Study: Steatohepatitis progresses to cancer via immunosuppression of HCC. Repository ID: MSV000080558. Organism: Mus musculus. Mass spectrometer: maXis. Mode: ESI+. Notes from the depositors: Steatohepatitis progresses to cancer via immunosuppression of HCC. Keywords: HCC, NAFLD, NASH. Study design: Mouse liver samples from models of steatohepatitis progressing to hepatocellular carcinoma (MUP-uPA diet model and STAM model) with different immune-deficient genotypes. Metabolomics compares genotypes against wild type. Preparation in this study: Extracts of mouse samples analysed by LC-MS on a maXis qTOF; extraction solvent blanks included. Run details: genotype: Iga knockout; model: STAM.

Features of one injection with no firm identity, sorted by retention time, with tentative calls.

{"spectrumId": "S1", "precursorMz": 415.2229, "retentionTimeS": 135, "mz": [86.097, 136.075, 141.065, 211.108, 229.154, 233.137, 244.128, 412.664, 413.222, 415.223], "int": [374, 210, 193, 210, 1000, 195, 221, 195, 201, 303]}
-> Tentative composition C23H31N2O5+. (p = 0.59).
Peak formulas, by exact mass: 86.097: C5H12N+; 136.075: C8H10NO+; 141.065: C6H9N2O2+; 211.108: C10H15N2O3+; 229.154: C11H21N2O3+ loss of C12H10O2; 233.137: C11H21O5+ loss of C12H10N2; 415.223: precursor

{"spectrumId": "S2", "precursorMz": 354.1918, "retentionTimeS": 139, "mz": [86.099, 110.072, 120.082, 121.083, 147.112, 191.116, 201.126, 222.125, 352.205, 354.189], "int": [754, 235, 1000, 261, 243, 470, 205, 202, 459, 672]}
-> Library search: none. No confident formula. Small ions: 147.112 C6H15N2O2+.

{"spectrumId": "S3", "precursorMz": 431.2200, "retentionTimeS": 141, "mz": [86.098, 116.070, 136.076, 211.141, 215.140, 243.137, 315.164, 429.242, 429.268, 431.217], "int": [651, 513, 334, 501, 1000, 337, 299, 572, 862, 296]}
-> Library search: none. No confident formula. Small ions: 116.070 C5H10NO2+.

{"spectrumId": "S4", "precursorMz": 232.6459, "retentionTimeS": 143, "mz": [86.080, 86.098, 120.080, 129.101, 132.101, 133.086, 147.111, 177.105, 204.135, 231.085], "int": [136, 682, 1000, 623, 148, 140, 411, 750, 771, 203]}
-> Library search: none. No confident formula.

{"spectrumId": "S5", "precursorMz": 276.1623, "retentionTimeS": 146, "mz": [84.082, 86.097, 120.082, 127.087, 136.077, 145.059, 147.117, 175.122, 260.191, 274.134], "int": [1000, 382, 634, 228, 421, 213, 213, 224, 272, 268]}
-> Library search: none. No confident formula. Small ions: 86.097 C5H12N+. Possible markers: 86.097 (leucine or isoleucine immonium).

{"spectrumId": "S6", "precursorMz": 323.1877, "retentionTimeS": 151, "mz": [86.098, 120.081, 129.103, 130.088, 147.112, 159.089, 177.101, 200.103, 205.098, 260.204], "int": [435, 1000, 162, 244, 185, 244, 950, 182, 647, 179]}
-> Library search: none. No confident formula. Small ions: 129.103 C6H13N2O+, 120.081 C8H10N+. Possible markers: 120.081 (phenylalanine immonium).

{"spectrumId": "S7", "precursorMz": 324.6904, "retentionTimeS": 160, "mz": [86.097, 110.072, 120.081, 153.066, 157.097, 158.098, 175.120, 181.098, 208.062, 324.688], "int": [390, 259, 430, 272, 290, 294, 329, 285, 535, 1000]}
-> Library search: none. No confident formula. Small ions: 120.081 C8H10N+. Possible markers: 120.081 (phenylalanine immonium).

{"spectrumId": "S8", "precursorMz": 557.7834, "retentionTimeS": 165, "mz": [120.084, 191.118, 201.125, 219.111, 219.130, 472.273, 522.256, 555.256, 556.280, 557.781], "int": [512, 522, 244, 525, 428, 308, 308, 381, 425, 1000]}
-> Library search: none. No confident formula.

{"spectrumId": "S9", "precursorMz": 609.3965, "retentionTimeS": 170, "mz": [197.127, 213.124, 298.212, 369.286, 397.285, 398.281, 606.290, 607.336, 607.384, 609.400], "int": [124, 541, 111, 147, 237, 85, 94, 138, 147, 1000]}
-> Likely formula C30H52N6O7 ([M+H]+, ion C30H53N6O7+). A better scan would help confirm this. (p = 0.75).
Peak formulas, by exact mass: 213.124: C10H17N2O3+; 298.212: C15H28N3O3+; 369.286: C19H37N4O3+; 397.285: C25H37N2O2+; 609.400: precursor

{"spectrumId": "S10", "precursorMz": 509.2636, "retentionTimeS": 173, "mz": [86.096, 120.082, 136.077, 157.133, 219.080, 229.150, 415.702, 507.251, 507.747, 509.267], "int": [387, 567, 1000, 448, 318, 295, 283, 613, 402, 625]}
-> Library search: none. No confident formula. Small ions: 86.096 C5H12N+. Possible markers: 86.096 (leucine or isoleucine immonium).

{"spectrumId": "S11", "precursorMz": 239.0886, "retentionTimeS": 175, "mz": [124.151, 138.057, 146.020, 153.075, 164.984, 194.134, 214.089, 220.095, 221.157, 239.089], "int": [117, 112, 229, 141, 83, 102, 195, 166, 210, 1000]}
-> Tentative composition C10H16NaO5+. Another ion of the same compound would help confirm this.

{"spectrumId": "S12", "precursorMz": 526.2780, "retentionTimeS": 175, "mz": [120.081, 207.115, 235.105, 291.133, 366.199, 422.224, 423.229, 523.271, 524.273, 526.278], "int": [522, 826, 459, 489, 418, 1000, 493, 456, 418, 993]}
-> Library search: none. No confident formula. Small ions: 120.081 C8H10N+. Possible markers: 120.081 (phenylalanine immonium).

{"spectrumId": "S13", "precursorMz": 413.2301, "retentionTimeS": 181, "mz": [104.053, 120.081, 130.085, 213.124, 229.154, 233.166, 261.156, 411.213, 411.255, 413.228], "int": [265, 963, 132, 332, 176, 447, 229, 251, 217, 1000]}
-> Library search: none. No confident formula. Losses from the precursor: C6H12O6 to 233.166. Small ions: 120.081 C8H10N+. Possible markers: 120.081 (phenylalanine immonium).

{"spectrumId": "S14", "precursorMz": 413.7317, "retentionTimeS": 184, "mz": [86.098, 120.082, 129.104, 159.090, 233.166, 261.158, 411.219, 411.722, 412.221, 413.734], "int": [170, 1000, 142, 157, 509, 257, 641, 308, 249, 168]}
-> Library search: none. No confident formula. Small ions: 120.082 C8H10N+. Possible markers: 120.082 (phenylalanine immonium).

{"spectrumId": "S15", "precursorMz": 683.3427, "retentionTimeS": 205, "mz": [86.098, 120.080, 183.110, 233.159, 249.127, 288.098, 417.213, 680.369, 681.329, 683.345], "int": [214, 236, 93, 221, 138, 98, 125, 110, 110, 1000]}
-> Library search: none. No confident formula. Small ions: 120.080 C8H10N+. Possible markers: 120.080 (phenylalanine immonium).

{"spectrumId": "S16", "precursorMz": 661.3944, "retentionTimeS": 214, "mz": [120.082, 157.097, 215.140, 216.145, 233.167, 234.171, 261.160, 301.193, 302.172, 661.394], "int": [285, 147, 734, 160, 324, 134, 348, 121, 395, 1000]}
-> Likely formula C33H52N6O8 ([M+H]+, ion C33H53N6O8+). A better scan would help confirm this. (p = 0.71).
Peak formulas, by exact mass: 157.097: C7H13N2O2+; 215.140: C10H19N2O3+; 261.160: C15H21N2O2+; 301.193: C23H25+; 661.394: precursor

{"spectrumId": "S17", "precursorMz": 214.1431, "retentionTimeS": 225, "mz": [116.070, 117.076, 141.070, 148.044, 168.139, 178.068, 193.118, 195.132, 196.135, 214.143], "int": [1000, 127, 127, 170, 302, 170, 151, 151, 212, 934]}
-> Likely formula C11H19NO3 ([M+H]+, ion C11H20NO3+). Class: Carboxylic acids and derivatives. (p = 0.89).
Peak formulas, by exact mass: 116.070: C5H10NO2+ loss of C6H10O; 168.139: C10H18NO+ loss of CH2O2; 214.143: precursor

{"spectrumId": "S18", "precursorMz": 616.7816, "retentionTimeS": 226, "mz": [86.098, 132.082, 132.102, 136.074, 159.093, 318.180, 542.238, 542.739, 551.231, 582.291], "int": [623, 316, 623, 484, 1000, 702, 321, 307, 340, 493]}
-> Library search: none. No confident formula. Small ions: 132.102 C6H14NO2+.

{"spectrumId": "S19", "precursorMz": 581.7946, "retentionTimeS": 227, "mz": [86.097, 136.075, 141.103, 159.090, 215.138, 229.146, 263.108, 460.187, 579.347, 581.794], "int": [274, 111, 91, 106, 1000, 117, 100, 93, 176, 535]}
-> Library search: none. No confident formula. Small ions: 141.103 C7H13N2O+, 86.097 C5H12N+. Possible markers: 86.097 (leucine or isoleucine immonium).

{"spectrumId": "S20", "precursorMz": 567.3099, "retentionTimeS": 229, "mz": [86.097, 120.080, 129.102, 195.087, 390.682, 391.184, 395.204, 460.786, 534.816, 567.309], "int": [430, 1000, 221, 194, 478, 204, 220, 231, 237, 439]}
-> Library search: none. No confident formula. Small ions: 120.080 C8H10N+, 86.097 C5H12N+. Possible markers: 120.080 (phenylalanine immonium), 86.097 (leucine or isoleucine immonium).

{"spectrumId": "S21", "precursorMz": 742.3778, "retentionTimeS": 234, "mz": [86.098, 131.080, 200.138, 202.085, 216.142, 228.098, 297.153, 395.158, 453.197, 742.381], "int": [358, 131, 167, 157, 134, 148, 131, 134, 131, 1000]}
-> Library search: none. No confident formula. Small ions: 131.080 C5H11N2O2+.

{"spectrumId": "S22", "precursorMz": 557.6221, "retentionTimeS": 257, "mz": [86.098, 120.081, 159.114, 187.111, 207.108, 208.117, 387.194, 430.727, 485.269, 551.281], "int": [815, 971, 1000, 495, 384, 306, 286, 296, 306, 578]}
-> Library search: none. No confident formula. Small ions: 120.081 C8H10N+. Possible markers: 120.081 (phenylalanine immonium).

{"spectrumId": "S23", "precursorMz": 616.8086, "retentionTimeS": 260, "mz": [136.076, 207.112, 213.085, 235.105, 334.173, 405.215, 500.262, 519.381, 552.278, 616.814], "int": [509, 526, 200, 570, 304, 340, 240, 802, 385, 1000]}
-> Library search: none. No confident formula. Small ions: 136.076 C8H10NO+. Possible markers: 136.076 (tyrosine immonium).

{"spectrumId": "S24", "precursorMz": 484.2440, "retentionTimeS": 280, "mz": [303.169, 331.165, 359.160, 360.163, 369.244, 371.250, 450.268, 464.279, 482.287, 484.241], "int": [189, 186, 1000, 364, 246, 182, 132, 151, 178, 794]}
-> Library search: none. No confident formula.

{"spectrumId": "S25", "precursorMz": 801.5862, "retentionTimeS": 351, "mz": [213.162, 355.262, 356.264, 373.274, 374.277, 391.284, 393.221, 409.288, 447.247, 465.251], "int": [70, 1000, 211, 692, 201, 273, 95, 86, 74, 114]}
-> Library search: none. No confident formula.

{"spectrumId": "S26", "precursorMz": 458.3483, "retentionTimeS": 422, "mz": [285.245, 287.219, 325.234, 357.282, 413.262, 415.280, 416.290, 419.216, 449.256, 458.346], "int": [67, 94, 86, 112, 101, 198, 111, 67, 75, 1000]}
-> Tentative composition C25H48NO6+. A better scan would help confirm this.

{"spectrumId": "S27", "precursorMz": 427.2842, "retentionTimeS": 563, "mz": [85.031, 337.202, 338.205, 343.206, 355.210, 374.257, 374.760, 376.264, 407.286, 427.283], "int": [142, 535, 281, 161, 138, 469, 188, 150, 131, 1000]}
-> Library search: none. No confident formula.

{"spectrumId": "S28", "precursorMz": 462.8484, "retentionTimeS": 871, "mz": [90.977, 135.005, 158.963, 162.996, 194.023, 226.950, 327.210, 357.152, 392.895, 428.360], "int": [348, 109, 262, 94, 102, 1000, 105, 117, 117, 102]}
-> Reads as salt cluster ion (C4H8O10Cl2Na6K+). A better scan would help confirm this. (p = 0.83)

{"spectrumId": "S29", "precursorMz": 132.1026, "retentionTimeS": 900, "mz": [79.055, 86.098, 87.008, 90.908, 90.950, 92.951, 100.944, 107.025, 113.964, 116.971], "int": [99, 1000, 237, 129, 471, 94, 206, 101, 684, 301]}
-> The ion is C6H14NO2+. A better scan would help confirm this. Some main peaks are unassigned, so the spectrum may be mixed.
